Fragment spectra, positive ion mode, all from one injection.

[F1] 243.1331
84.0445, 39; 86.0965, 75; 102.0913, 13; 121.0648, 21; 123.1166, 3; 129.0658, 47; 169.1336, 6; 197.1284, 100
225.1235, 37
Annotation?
Likely formula C11H18N2O4 ([M+H]+, ion C11H19N2O4+). Likely class: Carboxylic acids and derivatives. Estimated probability 0.83. Retention time: 311 s.
Peak formulas, by exact mass: 225.1235 C11H17N2O3+; 197.1284 C10H17N2O2+; 169.1336 C9H17N2O+; 129.0658 C5H9N2O2+; 121.0648 C8H9O+; 102.0913 C5H12NO+; 86.0965 C5H12N+; 84.0445 C4H6NO+
Chance of each structure for C11H18N2O4 [M+H]+: 3-(5-butan-2-yl-3,6-dioxopiperazin-2-yl)propanoic acid, CCC(C)C1NC(=O)C(CCC(=O)O)NC1=O, p=7%; PyroglutamylIsoleucine, CCC(C)C(NC(=O)C1CCC(=O)N1)C(=O)O, p=6%; Pyroglutamylleucine, CC(C)CC(NC(=O)C1CCC(=O)N1)C(=O)O, p=5%; something else, p=82%

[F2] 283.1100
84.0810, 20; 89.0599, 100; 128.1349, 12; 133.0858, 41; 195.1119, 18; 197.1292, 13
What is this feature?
Fragments with one fitting formula: 89.0599 C4H9O2+, 84.0810 C5H10N+. Possible markers: 89.0599 (polyethylene glycol unit), 84.0810 (lysine or pipecolate immonium). Formula candidates: C13H19N2O3S+ (score 0.19, explains 89%). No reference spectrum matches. Retention time: 307 s.

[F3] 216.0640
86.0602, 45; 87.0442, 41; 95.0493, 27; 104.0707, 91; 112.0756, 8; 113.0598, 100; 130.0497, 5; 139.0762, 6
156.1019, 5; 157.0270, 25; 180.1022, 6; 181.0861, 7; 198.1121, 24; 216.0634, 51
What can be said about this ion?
Fragments with one fitting formula: 139.0762 C8H11O2+, 113.0598 C6H9O2+, 104.0707 C4H10NO2+, 95.0493 C6H7O+, 87.0442 C4H7O2+, 86.0602 C4H8NO+. No confident formula. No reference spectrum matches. Retention time: 301 s.

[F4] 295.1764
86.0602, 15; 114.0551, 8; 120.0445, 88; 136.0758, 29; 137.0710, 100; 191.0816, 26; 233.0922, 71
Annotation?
Ion formula probably C14H23N4O3+. This spectrum alone may not be enough to confirm it. Estimated probability 0.53. Retention time: 320 s.
Peak formulas, by exact mass: 191.0816 C10H11N2O2+; 137.0710 C7H9N2O+; 136.0758 C8H10NO+; 120.0445 C7H6NO+; 114.0551 C5H8NO2+; 86.0602 C4H8NO+

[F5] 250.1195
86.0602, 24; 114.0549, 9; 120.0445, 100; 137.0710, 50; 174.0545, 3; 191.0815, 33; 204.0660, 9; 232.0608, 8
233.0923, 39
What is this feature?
Likely 2-[[(2S)-2-acetamidopropanoyl]amino]benzamide, CC(=O)NC(C)C(=O)Nc1ccccc1C(N)=O (C12H15N3O3, [M+H]+). Estimated probability 0.71. Retention time: 321 s.
Peak formulas, by exact mass: 233.0923 C12H13N2O3+; 204.0660 C11H10NO3+; 191.0815 C10H11N2O2+ (*C(C)C(=O)Nc1ccccc1C(N)=O); 137.0710 C7H9N2O+ (*Nc1ccccc1C(N)=O); 120.0445 C7H6NO+ (*c1ccccc1C(N)=O); 114.0549 C5H8NO2+ (*C(=O)C(C)NC(C)=O); 86.0602 C4H8NO+ (*C(C)NC(C)=O)
Chance of each structure for C12H15N3O3 [M+H]+: 2-[[(2S)-2-acetamidopropanoyl]amino]benzamide, CC(=O)NC(C)C(=O)Nc1ccccc1C(N)=O, p=71%; something else, p=29%

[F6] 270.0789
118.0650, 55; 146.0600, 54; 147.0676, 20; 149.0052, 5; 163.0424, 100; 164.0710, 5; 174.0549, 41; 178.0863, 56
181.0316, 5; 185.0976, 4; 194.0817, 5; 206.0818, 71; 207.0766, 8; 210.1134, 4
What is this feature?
Ion formula probably C12H16NO4S+. Estimated probability 0.50. Retention time: 289 s.
Peak formulas, by exact mass: 210.1134 C11H16NO3+; 206.0818 C11H12NO3+; 194.0817 C10H12NO3+; 181.0316 C9H9O2S+; 178.0863 C10H12NO2+; 174.0549 C10H8NO2+; 164.0710 C9H10NO2+; 163.0424 C6H11O3S+; 149.0052 C8H5OS+; 147.0676 C9H9NO+•; 146.0600 C9H8NO+; 118.0650 C8H8N+

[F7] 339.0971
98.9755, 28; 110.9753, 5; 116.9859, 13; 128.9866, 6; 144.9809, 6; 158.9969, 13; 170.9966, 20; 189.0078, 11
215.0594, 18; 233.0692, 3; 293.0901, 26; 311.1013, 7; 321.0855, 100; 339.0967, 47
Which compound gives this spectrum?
Likely metal adduct ion. Estimated probability 0.67. Retention time: 302 s.

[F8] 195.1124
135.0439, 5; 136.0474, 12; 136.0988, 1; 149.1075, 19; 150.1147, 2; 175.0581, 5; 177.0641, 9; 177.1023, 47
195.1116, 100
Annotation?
Likely formula C10H14N2O2 ([M+H]+, ion C10H15N2O2+). Estimated probability 0.89. Retention time: 327 s.
Peak formulas, by exact mass: 195.1116 C10H15N2O2+ precursor; 177.1023 C10H13N2O+; 149.1075 C9H13N2+; 135.0439 C8H7O2+
Chance of each structure for C10H14N2O2 [M+H]+: Cc1nc(C)c(CCC(=O)O)nc1C (in silico), p=14%; something else, p=86%

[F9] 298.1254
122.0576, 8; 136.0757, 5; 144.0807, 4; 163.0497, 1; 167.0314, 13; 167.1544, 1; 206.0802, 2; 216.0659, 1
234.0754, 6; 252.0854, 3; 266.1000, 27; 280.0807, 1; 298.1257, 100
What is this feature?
Ion formula probably C12H21NNaO6+. Another ion of the same compound would help confirm this. Estimated probability 0.62. Retention time: 297 s.
Peak formulas, by exact mass: 298.1257 C12H21NNaO6+ precursor; 266.1000 C11H17NNaO5+; 252.0854 C10H15NNaO5+; 206.0802 C11H12NO3+; 167.0314 C6H8NaO4+; 144.0807 C10H10N+; 136.0757 C8H10NO+; 122.0576 C5H9NNaO+

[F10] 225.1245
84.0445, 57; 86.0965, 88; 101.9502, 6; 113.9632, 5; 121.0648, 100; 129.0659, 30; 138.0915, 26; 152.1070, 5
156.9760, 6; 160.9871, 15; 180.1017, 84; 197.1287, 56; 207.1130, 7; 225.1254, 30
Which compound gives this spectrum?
Likely formula C11H16N2O3 ([M+H]+, ion C11H17N2O3+). Likely class: Carboxylic acids and derivatives. Estimated probability 0.75. Retention time: 315 s.
Peak formulas, by exact mass: 225.1254 C11H17N2O3+ precursor; 207.1130 C11H15N2O2+; 197.1287 C10H17N2O2+; 180.1017 C10H14NO2+; 152.1070 C9H14NO+; 138.0915 C8H12NO+; 129.0659 C5H9N2O2+; 121.0648 C8H9O+; 86.0965 C5H12N+; 84.0445 C4H6NO+

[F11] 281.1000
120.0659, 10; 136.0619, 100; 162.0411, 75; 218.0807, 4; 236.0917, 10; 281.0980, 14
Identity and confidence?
Tentatively 3-hydroxy-2-(7H-purin-6-ylcarbamoylamino)butanoic acid, CC(O)C(NC(=O)Nc1ncnc2nc[nH]c12)C(=O)O (C10H12N6O4, [M+H]+). Estimated probability 0.66. Retention time: 282 s.
Peak formulas, by exact mass: 281.0980 C10H13N6O4+ precursor; 162.0411 C6H4N5O+; 136.0619 C5H6N5+; 120.0659 C4H10NO3+
Chance of each structure for C10H12N6O4 [M+H]+: 3-hydroxy-2-(7H-purin-6-ylcarbamoylamino)butanoic acid, CC(O)C(NC(=O)Nc1ncnc2nc[nH]c12)C(=O)O, p=66%; something else, p=34%

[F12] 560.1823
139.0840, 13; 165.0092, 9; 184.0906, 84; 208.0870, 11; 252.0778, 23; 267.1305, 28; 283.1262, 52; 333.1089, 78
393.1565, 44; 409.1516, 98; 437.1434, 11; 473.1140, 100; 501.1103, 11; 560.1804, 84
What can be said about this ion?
Precursor loses C3H9N to 501.1103. No confident formula. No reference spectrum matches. Retention time: 289 s.

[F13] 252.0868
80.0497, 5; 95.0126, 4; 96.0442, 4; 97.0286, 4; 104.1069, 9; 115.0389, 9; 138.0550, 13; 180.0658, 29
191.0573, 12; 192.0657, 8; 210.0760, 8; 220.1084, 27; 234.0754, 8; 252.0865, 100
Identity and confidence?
Ion formula probably C12H14NO5+. Another ion of the same compound would help confirm this. Estimated probability 0.73. Retention time: 288 s.
Peak formulas, by exact mass: 252.0865 C12H14NO5+ precursor; 234.0754 C12H12NO4+; 210.0760 C10H12NO4+; 192.0657 C10H10NO3+; 191.0573 C10H9NO3+•; 180.0658 C9H10NO3+; 138.0550 C7H8NO2+; 115.0389 C5H7O3+; 97.0286 C5H5O2+; 96.0442 C5H6NO+; 95.0126 C5H3O2+; 80.0497 C5H6N+

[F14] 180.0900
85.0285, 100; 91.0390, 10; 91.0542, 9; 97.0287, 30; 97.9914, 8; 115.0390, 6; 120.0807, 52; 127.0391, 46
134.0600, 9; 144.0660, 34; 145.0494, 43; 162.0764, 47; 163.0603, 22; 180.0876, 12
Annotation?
Fragments with one fitting formula: 120.0807 C8H10N+. Possible markers: 120.0807 (phenylalanine immonium). No confident formula. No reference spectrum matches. Retention time: 301 s.

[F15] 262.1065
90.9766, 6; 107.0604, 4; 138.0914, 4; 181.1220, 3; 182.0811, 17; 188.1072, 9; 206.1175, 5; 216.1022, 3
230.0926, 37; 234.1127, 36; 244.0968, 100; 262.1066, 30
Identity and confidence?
Precursor loses H2O to 244.0968, CO to 234.1127. No confident formula. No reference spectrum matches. Retention time: 322 s.

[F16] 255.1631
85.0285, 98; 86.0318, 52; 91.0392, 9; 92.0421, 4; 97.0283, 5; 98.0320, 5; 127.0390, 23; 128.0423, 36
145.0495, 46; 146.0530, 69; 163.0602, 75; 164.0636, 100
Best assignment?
Ion formula probably C10H24NO6+. What was isolated is the M+1 isotope of that ion. Retention time: 303 s.

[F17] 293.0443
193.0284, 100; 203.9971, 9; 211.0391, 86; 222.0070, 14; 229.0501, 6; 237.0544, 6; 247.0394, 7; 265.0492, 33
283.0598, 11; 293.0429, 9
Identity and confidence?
Likely metal adduct ion. Estimated probability 0.54. Retention time: 326 s.

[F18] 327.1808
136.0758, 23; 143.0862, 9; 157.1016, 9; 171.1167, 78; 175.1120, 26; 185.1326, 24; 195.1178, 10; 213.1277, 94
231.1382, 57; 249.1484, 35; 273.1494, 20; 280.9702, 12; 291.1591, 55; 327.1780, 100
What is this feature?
Precursor loses 2 H2O to 291.1591, 3 H2O to 273.1494. Formula candidates: C17H27O6+ (score 0.82, explains 78%). The first would be C17H26O6 as [M+H]+. Assuming C17H27O6+: peaks explained: 291.1591 C17H23O4+, 273.1494 C17H21O3+, 249.1484 C15H21O3+, 231.1382 C15H19O2+, 213.1277 C15H17O+, 195.1178 C15H15+, 185.1326 C14H17+, 175.1120 C12H15O+, 171.1167 C13H15+, 157.1016 C12H13+, 143.0862 C11H11+. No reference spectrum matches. Retention time: 326 s.

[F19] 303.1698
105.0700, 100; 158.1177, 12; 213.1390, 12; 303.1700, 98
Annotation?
Ion formula probably C17H23N2O3+. Estimated probability 0.64. Retention time: 277 s.
Peak formulas, by exact mass: 303.1700 C17H23N2O3+ precursor; 213.1390 C14H17N2+; 158.1177 C8H16NO2+; 105.0700 C8H9+

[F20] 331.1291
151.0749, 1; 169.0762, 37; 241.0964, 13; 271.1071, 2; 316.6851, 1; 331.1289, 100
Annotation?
Precursor loses C6H10O5 to 169.0762. Formula candidates: C17H19N2O5+ (score 0.80, explains 85%). The first would be C17H18N2O5 as [M+H]+. Assuming C17H19N2O5+: main product ions: 271.1071 C15H15N2O3+, 241.0964 C14H13N2O2+, 169.0762 C11H9N2+. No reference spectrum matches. Retention time: 323 s.

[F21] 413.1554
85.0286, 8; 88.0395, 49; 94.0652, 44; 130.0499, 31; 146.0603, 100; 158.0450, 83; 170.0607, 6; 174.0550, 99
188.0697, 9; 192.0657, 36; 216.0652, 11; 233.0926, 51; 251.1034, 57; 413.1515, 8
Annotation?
Ion formula probably C18H25N2O9+. Estimated probability 0.87. Retention time: 317 s.
Peak formulas, by exact mass: 413.1515 C18H25N2O9+ precursor; 251.1034 C12H15N2O4+; 233.0926 C12H13N2O3+; 216.0652 C12H10NO3+; 192.0657 C10H10NO3+; 188.0697 C11H10NO2+; 174.0550 C10H8NO2+; 170.0607 C11H8NO+; 158.0450 C6H8NO4+; 146.0603 C9H8NO+; 130.0499 C5H8NO3+; 94.0652 C6H8N+; 88.0395 C3H6NO2+; 85.0286 C4H5O2+

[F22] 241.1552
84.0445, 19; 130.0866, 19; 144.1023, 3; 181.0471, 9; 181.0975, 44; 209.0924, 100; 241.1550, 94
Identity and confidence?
Composition C12H21N2O3+; not identified further. A better scan would help confirm this. Retention time: 295 s.

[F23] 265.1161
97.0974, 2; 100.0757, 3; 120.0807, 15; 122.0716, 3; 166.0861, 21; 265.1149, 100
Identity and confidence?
Ion formula probably C11H18N2NaO4+. A better scan would help confirm this. Estimated probability 0.69. Retention time: 313 s.
Peak formulas, by exact mass: 265.1149 C11H18N2NaO4+ precursor; 166.0861 C9H12NO2+; 120.0807 C8H10N+; 100.0757 C5H10NO+

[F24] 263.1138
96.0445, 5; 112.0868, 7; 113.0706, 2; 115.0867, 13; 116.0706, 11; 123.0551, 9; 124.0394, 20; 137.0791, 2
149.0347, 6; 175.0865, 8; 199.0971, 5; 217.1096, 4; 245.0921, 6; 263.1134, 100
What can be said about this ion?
Ion formula probably C12H15N4O3+. Estimated probability 0.61. Retention time: 309 s.
Peak formulas, by exact mass: 263.1134 C12H15N4O3+ precursor; 217.1096 C11H13N4O+; 199.0971 C11H11N4+; 175.0865 C10H11N2O+; 149.0347 C7H5N2O2+; 124.0394 C6H6NO2+; 123.0551 C6H7N2O+; 116.0706 C5H10NO2+; 115.0867 C5H11N2O+; 113.0706 C5H9N2O+; 112.0868 C5H10N3+; 96.0445 C5H6NO+

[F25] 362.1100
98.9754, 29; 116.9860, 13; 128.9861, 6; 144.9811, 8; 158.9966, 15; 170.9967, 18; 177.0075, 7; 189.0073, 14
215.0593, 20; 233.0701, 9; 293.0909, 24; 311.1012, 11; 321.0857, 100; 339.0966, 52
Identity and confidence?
Likely metal adduct ion. Estimated probability 0.66. Retention time: 301 s.

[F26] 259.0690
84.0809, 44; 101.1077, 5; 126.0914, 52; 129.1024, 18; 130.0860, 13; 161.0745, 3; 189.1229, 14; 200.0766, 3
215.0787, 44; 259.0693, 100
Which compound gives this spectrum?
Precursor loses CO2 to 215.0787. Fragments with one fitting formula: 101.1077 C5H13N2+, 84.0809 C5H10N+. Possible markers: 84.0809 (lysine or pipecolate immonium). Formula candidates: C8H16KN2O5+ (score 0.11, explains 81%). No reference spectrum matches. Retention time: 311 s.

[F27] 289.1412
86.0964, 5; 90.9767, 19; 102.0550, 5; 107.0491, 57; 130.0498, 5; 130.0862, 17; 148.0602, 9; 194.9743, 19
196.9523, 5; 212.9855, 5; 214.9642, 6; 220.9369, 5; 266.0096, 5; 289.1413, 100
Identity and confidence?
Fragments with one fitting formula: 130.0498 C5H8NO3+, 102.0550 C4H8NO2+, 86.0964 C5H12N+. No confident formula. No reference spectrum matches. Retention time: 289 s.

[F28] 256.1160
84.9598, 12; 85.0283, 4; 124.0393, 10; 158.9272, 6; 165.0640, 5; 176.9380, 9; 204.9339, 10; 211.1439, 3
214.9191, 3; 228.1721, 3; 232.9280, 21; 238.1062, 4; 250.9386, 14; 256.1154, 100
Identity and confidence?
Composition C10H19NNaO5+; not identified further. Another ion of the same compound would help confirm this. Retention time: 304 s.

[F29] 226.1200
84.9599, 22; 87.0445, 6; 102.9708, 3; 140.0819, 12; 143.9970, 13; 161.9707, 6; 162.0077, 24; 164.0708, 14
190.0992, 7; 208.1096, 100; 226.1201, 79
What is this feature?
Precursor loses H2O to 208.1096. Fragments with one fitting formula: 140.0819 C6H10N3O+, 87.0445 C4H7O2+. Formula candidates: C8H21NO4P+ (score 0.41, explains 35%). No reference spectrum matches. Retention time: 281 s.

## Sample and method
Organism or sample type: Fusarium culmorum
Instrument: Q-Exactive
Preparation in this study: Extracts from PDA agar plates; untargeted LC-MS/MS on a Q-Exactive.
Treatment: monoculture
Medium: PDA agar
Title: Fusarium - Serratia Interaction
Tags: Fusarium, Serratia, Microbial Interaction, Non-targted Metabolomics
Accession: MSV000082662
